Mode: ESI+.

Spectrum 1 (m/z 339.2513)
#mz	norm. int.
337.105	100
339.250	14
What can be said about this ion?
Ion formula probably C18H36NaO4+. Much of the strong signal is not assigned to this ion. Observed at 4.3 min.

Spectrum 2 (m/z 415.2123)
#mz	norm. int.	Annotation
83.044	4
87.046	4
119.084	100	C9H11+
129.055	13	C6H9O3+
133.081	5
135.080	8	C9H11O+
135.921	6
149.057	3
168.107	4
184.141	3
203.110	3
209.164	6
270.090	5
281.142	6
283.047	5
295.199	3
302.977	4
331.211	3
339.114	3
363.298	3
372.175	3
397.078	3
397.293	4
399.221	3
399.332	3
405.270	4
413.278	4
415.213	20	precursor
What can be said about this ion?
Composition C24H31O6+; not identified further. This scan alone may not settle the call. Estimated probability 0.91. Observed at 4.0 min.

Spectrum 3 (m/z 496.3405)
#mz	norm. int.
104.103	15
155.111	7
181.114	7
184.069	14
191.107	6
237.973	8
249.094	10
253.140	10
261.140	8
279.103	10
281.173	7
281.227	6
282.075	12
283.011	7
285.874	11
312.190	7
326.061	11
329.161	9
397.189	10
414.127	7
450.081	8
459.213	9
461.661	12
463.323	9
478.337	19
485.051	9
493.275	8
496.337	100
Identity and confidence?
Ion formula probably C24H51NO7P+. Observed at 4.4 min.

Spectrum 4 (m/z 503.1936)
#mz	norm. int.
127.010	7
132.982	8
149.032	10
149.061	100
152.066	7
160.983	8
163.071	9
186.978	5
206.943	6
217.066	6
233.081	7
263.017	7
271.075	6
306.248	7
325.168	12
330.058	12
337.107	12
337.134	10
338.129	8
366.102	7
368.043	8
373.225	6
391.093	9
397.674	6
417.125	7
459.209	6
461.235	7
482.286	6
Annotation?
Composition C26H31O10+; not identified further. This scan alone may not settle the call. Observed at 4.2 min.

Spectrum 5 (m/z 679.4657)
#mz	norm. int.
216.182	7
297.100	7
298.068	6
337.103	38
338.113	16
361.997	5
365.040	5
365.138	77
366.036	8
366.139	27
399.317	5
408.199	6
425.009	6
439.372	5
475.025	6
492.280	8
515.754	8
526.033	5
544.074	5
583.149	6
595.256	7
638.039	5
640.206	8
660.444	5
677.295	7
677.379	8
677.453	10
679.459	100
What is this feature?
Ion formula probably C33H68NaO12+. This ion alone may not settle the call. Observed at 4.1 min.

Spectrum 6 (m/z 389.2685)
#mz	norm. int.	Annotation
125.097	5	C8H13O+
147.115	10	C11H15+
157.103	5
161.141	6
165.109	4
205.124	6
213.157	7
227.145	6
255.214	8
267.049	6
283.199	7
301.231	5
307.242	6	C23H31+
307.264	7	C20H35O2+
309.261	10
325.255	88
326.254	8
327.261	7
335.236	13	C24H31O+
337.256	8
343.272	5
353.249	44	C24H33O2+
354.261	6
355.258	10
371.259	100	C24H35O3+
372.261	17
373.270	9
387.705	5
What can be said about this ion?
Composition C24H37O4+; not identified further. This scan alone may not settle the call. Estimated probability 0.93. Observed at 4.0 min.
Possible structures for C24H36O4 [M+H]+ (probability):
- 3,12-Diketocholanic acid, CC(CCC(=O)O)C1CCC2C3CCC4CC(=O)CCC4(C)C3CC(=O)C12C 0.20
- 3alpha-Hydroxy-15-oxo-5beta-chol-8-en-24-oic Acid, CC(CCC(=O)O)C1CC(=O)C2C3=C(CCC21C)C1(C)CCC(O)CC1CC3 0.03
- 9(11),(5beta)-Cholenic acid-3alpha-ol-12-one, CC(CCC(=O)O)C1CCC2C3CCC4CC(O)CCC4(C)C3=CC(=O)C12C 0.03
- something else 0.74

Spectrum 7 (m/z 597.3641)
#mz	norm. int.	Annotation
113.098	2
137.003	3
180.102	100	C10H14NO2+
181.105	22
193.117	3
267.068	3
303.168	6	C17H23N2O3+
304.173	4	C14H26NO6+
305.188	67	C22H25O+
306.187	16	C14H28NO6+
307.211	2
309.121	2
315.009	2
318.159	3
328.156	2
407.054	2
426.105	2
442.722	2
448.104	2
470.249	3
482.863	2
503.344	4
517.044	2
532.085	2
549.143	2
585.368	3
591.971	2
597.366	14	precursor
Identity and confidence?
[M+H]+ of C33H48N4O6; best candidate, uncertain: Stercobilinogen, CCC1C(=O)NC(Cc2[nH]c(Cc3[nH]c(CC4NC(=O)C(C)C4CC)c(C)c3CCC(=O)O)c(CCC(=O)O)c2C)C1C. Class: Tetrapyrroles and derivatives. Estimated probability 0.70. Observed at 3.8 min.
Possible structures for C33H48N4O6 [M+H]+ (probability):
- Stercobilinogen, CCC1C(=O)NC(Cc2[nH]c(Cc3[nH]c(CC4NC(=O)C(C)C4CC)c(C)c3CCC(=O)O)c(CCC(=O)O)c2C)C1C 0.70
- something else 0.30

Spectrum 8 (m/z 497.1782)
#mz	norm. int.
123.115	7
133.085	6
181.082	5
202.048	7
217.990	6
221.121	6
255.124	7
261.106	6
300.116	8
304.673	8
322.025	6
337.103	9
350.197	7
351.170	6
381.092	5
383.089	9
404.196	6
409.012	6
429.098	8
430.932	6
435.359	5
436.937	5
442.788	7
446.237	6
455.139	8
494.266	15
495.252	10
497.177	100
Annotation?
Composition C25H30NaO9+; not identified further. This scan alone may not settle the call. Observed at 3.9 min.

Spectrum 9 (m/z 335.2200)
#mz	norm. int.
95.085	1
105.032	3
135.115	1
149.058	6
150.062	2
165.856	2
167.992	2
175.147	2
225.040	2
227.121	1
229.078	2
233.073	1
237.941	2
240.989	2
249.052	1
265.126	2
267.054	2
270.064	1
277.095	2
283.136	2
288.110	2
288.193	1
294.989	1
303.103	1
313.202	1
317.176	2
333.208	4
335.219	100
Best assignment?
Ion formula probably C18H32NaO4+. This scan alone may not settle the call. Observed at 4.1 min.

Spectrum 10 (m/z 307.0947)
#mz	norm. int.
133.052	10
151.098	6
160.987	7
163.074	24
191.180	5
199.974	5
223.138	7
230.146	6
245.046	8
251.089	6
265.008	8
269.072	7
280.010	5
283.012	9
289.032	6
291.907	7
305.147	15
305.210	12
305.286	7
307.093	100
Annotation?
Ion formula probably C17H16NaO4+. This scan alone may not settle the call. Observed at 4.4 min.

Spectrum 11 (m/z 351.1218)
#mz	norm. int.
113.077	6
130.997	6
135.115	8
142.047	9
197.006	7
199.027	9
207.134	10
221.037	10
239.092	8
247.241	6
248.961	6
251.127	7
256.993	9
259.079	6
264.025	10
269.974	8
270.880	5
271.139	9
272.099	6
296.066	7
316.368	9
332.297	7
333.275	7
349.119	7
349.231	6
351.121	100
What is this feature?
Composition C19H20NaO5+; not identified further. This ion alone may not settle the call. Observed at 4.4 min.

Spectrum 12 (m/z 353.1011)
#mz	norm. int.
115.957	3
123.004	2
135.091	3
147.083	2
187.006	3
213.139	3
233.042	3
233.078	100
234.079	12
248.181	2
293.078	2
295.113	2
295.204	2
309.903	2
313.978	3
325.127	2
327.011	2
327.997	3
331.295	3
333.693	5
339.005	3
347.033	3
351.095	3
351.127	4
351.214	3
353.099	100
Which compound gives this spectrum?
Ion C18H18NaO6+, likely [M+Na]+ of C18H18O6; structure open. This scan alone may not settle the call. Estimated probability 0.84. Observed at 4.3 min.
Possible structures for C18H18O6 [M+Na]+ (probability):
- O=C(OCCOCCOC(=O)c1ccccc1O)c1ccccc1 (in silico) 0.18
- something else 0.82

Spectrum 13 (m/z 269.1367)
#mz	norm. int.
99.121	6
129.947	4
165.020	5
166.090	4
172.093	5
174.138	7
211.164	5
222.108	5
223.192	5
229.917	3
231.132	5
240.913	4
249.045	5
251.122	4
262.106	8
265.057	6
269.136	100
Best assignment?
Ion formula probably C14H21O5+. This scan alone may not settle the call. Observed at 3.8 min.

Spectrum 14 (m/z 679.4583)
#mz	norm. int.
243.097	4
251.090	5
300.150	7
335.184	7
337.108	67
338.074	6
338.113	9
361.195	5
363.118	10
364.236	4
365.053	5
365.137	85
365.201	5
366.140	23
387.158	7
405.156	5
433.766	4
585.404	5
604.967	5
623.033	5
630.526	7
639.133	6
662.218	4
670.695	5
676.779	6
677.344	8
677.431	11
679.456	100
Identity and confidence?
Ion formula probably C33H68NaO12+. This ion alone may not settle the call. Observed at 4.1 min.

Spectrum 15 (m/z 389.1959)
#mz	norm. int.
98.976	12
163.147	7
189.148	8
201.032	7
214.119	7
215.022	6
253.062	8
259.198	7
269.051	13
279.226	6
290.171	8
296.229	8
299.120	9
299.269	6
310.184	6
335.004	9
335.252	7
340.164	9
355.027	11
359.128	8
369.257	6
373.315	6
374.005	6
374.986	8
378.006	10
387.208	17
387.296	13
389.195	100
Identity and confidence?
Ion formula probably C20H30NaO6+. This scan alone may not settle the call. Observed at 4.0 min.

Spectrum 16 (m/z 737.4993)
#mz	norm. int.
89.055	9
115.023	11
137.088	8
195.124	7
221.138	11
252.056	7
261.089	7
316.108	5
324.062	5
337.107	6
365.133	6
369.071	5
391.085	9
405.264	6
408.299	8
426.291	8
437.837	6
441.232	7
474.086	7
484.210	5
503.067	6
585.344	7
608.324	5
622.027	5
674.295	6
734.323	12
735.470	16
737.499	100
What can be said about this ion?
Ion formula probably C36H74NaO13+. This ion alone may not settle the call. Observed at 4.3 min.

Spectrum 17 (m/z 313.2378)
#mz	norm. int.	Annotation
105.032	4	C7H5O+
107.048	3
117.061	3
149.058	93	C9H9O2+
149.145	3
150.063	3
155.145	3
195.151	5
201.151	4
219.211	3
225.217	3
229.079	3
231.049	2
241.194	4	C18H25+
253.141	3
255.099	3
257.094	3
269.146	3
279.235	4
285.901	5
293.200	3
294.212	3
313.235	100	precursor
Identity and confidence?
Ion C18H33O4+, likely [M+H]+ of C18H32O4; structure open. This scan alone may not settle the call. Estimated probability 0.78. Observed at 4.3 min.

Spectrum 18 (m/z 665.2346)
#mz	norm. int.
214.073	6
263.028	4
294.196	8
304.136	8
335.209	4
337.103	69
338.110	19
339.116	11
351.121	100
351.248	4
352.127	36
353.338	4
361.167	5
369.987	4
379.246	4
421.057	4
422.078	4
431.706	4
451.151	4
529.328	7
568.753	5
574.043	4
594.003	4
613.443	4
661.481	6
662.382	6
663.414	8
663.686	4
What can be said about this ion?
Unknown. Observed at 4.4 min.

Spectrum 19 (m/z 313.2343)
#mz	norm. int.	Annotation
99.982	4
105.031	7
109.064	4	C7H9O+
149.058	78	C9H9O2+
150.063	3
159.964	5
163.143	3
183.103	3
221.993	3
247.206	3
248.069	5
255.127	3
259.198	3
275.201	4
279.218	4
283.749	3
290.036	2
293.218	6
297.180	3
300.124	3
310.032	5
311.199	3
313.234	100	precursor
Annotation?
Ion C18H33O4+, likely [M+H]+ of C18H32O4; structure open. This scan alone may not settle the call. Estimated probability 0.75. Observed at 4.3 min.

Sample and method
Sample origin: Homo sapiens
Instrument: maXis
Clinical group: healthy
Material: feces
Dataset: DrugMetabolism
Accession: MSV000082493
